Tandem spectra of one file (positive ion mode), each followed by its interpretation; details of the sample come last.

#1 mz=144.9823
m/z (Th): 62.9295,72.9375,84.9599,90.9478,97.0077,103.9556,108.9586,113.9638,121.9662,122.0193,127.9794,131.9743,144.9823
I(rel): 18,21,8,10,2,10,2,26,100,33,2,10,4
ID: Reads as inorganic or metal-containing ion. Elutes at 16 s.

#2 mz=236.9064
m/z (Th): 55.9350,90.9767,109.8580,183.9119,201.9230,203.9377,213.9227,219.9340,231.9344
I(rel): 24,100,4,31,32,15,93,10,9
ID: Reads as inorganic or metal-containing ion. Elutes at 15 s.

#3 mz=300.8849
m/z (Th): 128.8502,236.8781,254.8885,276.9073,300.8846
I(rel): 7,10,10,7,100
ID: Reads as inorganic or metal-containing ion. Elutes at 17 s.

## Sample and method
Acquired on: Q Exactive
Run type: blank
Method: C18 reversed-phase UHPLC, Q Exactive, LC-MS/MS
Dataset: ONR - Primary - Standards
Repository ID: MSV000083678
